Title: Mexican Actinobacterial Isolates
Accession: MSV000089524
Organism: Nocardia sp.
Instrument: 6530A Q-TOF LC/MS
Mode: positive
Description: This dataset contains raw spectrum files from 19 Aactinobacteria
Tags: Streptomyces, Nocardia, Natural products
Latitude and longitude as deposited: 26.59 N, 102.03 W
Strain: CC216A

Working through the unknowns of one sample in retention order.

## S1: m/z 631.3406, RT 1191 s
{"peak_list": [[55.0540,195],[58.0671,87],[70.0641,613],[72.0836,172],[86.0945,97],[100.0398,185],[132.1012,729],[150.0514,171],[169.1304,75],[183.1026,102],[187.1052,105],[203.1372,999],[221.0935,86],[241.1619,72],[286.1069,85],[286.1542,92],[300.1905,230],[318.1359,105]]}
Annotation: Small ions: 100.0398 C4H6NO2+, 86.0945 C5H12N+, 70.0641 C4H8N+, 55.0540 C4H7+. Commonly read as 70.0641 (proline immonium), though other structures fit.

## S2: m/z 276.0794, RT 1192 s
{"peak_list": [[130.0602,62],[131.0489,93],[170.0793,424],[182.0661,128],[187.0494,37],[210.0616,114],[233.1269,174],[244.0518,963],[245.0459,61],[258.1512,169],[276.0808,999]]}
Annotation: Mass differences fit CH4O to 244.0518. Fragment formulas: 244.0518 C12H10N3OS+, 131.0489 C9H7O+, 130.0602 C4H8N3O2+. Likely Collismycin A, COc1cc(-c2ccccn2)nc(C=NO)c1SC (C13H13N3O2S, [M+H]+).

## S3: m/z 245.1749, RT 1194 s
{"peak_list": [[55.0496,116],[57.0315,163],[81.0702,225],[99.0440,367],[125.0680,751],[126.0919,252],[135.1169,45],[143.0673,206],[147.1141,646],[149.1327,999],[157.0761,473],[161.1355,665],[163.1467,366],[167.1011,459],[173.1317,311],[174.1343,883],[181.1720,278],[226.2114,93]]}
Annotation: The ion is C13H25O4+. A better scan would help confirm this. Much of the strong signal is not assigned to this ion.

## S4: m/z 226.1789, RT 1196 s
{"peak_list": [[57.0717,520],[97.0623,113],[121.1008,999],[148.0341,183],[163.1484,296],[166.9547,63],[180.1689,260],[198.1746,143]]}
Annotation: Main product ions: 121.1008 C9H13+, 57.0717 C4H9+. Ion formula probably C13H24NO2+. Estimated probability 0.74.

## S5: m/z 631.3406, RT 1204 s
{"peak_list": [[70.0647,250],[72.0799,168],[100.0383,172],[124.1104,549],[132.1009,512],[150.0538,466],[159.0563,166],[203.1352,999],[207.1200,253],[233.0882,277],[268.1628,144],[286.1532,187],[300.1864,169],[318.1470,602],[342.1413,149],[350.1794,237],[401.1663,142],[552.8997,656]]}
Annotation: Small ions: 72.0799 C4H10N+, 70.0647 C4H8N+. Commonly read as 70.0647 (proline immonium), though other structures fit.

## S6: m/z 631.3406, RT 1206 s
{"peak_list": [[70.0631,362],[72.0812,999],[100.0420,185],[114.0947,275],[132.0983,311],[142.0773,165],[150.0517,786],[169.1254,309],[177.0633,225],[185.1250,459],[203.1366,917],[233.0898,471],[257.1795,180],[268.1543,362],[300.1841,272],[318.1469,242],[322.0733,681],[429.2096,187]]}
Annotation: Small ions: 72.0812 C4H10N+, 70.0631 C4H8N+. Commonly read as 70.0631 (proline immonium), though other structures fit.

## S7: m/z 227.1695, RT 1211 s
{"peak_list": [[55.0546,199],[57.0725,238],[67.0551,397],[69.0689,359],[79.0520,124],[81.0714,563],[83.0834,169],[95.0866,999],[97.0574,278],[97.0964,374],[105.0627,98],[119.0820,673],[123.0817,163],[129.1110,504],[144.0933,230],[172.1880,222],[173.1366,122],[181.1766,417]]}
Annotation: Mass differences fit 3 H2O to 173.1366.

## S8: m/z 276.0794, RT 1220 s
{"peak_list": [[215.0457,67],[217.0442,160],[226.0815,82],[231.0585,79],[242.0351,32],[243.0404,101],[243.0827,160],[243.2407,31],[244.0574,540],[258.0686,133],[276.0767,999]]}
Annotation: Mass differences fit H2O to 258.0686, CH3NO to 231.0585. Peaks explained: 258.0686 C13H12N3OS+, 242.0351 C12H8N3OS+, 231.0585 C12H11N2OS+, 217.0442 C11H9N2OS+. Likely Collismycin A, COc1cc(-c2ccccn2)nc(C=NO)c1SC (C13H13N3O2S, [M+H]+).

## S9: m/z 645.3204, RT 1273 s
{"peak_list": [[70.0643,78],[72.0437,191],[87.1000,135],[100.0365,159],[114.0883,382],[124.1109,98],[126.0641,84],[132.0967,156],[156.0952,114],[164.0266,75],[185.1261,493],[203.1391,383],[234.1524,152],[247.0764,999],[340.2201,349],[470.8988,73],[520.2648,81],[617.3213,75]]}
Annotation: Small ions: 72.0437 C3H6NO+, 70.0643 C4H8N+.

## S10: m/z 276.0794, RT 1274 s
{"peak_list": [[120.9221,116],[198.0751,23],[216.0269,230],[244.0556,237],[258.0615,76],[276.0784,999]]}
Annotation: The ion is C13H14N3O2S+. A better scan would help confirm this.

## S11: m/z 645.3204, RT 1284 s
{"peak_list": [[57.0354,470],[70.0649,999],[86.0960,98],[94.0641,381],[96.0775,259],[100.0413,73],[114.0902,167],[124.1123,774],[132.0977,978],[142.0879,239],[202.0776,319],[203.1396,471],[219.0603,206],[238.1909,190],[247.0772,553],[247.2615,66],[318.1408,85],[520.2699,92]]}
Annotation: Small ions: 142.0879 C7H12NO2+, 86.0960 C5H12N+, 70.0649 C4H8N+. Commonly read as 70.0649 (proline immonium), though other structures fit.

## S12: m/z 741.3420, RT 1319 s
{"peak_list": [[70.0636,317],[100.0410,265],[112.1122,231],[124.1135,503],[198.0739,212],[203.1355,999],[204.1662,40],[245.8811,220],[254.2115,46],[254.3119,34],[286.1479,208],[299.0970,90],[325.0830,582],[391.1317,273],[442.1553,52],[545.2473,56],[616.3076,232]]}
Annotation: Small ions: 124.1135 C8H14N+, 112.1122 C7H14N+, 100.0410 C4H6NO2+, 70.0636 C4H8N+. Commonly read as 70.0636 (proline immonium), though other structures fit.

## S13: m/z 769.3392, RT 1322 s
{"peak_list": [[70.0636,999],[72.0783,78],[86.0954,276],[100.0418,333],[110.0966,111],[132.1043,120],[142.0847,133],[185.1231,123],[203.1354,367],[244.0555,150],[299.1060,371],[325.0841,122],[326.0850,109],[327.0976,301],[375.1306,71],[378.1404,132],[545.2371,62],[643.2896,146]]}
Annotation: Small ions: 86.0954 C5H12N+, 70.0636 C4H8N+. Commonly read as 86.0954 (leucine or isoleucine immonium), 70.0636 (proline immonium), though other structures fit.

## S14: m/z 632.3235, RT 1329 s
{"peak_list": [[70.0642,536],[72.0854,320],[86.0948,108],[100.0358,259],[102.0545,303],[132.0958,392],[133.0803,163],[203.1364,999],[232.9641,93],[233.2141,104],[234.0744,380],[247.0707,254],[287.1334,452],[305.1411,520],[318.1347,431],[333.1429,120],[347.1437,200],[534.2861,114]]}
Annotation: Small ions: 102.0545 C4H8NO2+, 86.0948 C5H12N+, 70.0642 C4H8N+. Commonly read as 70.0642 (proline immonium), though other structures fit.

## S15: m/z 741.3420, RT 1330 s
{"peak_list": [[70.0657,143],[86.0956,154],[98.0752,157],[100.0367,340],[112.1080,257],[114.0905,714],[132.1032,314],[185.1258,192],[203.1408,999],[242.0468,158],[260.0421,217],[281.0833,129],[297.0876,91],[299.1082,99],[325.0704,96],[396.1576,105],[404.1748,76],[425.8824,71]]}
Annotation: Small ions: 86.0956 C5H12N+, 70.0657 C4H8N+. Commonly read as 86.0956 (leucine or isoleucine immonium), though other structures fit.

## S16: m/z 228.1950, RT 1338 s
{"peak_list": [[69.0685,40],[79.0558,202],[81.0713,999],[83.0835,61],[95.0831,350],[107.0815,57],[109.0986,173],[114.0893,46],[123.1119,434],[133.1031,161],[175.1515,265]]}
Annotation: The ion is C13H26NO2+. A better scan would help confirm this. Much of the strong signal is not assigned to this ion.

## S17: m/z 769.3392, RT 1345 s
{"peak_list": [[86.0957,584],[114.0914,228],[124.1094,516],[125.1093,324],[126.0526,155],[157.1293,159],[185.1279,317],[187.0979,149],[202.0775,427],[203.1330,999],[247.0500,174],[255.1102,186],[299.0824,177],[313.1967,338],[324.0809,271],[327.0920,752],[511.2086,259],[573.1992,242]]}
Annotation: Small ions: 86.0957 C5H12N+. Commonly read as 86.0957 (leucine or isoleucine immonium), though other structures fit.

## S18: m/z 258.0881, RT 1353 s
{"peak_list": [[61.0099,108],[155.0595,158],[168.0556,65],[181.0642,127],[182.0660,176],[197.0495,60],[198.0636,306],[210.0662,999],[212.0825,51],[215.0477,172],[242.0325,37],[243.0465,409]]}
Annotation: Reads as calcium adduct ion (CaC12H19O2Na+). Estimated probability 0.62.

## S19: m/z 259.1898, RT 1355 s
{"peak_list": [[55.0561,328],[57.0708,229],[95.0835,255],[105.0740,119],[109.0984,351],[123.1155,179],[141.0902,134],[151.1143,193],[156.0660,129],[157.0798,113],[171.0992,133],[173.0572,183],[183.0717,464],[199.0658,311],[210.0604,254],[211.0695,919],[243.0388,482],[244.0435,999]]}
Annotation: Ion formula probably C14H27O4+. A better scan would help confirm this.

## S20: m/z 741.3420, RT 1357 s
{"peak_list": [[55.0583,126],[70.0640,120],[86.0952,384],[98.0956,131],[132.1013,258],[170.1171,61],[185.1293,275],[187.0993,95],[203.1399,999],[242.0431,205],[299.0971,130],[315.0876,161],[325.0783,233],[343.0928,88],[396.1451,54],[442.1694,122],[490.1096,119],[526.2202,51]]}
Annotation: Small ions: 98.0956 C6H12N+, 86.0952 C5H12N+, 70.0640 C4H8N+. Commonly read as 86.0952 (leucine or isoleucine immonium), though other structures fit.

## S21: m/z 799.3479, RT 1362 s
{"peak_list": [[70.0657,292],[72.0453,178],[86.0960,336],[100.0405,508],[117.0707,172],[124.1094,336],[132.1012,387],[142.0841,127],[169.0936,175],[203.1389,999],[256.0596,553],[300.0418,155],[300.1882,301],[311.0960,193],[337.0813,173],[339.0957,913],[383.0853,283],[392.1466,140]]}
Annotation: Small ions: 100.0405 C4H6NO2+, 86.0960 C5H12N+, 72.0453 C3H6NO+, 70.0657 C4H8N+. Commonly read as 86.0960 (leucine or isoleucine immonium), 70.0657 (proline immonium), though other structures fit.

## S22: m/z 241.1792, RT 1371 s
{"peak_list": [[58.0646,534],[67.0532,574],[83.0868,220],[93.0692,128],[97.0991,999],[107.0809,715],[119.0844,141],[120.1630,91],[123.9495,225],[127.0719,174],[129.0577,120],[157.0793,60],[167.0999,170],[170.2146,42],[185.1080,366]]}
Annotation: Ion formula probably C14H25O3+. A better scan would help confirm this. Much of the strong signal is not assigned to this ion.

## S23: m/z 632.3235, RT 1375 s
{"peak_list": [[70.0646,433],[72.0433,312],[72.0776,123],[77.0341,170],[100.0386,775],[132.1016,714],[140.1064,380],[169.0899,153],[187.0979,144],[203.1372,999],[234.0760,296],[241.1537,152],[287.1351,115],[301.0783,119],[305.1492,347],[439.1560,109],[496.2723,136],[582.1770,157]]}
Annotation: Small ions: 72.0433 C3H6NO+, 70.0646 C4H8N+. Commonly read as 70.0646 (proline immonium), though other structures fit.

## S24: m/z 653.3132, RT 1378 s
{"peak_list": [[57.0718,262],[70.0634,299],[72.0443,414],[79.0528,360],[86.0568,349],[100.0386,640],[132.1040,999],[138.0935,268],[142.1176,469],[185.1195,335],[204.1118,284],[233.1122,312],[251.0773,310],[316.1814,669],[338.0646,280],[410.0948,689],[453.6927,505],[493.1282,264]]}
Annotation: Small ions: 72.0443 C3H6NO+, 70.0634 C4H8N+. Commonly read as 70.0634 (proline immonium), though other structures fit.

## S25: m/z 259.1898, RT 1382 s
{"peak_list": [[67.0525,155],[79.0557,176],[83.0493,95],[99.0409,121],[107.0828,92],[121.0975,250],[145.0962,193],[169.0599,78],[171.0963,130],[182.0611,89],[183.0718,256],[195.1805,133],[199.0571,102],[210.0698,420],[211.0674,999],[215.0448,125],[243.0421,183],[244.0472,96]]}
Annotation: Ion formula probably C14H27O4+. A better scan would help confirm this. Much of the strong signal is not assigned to this ion.
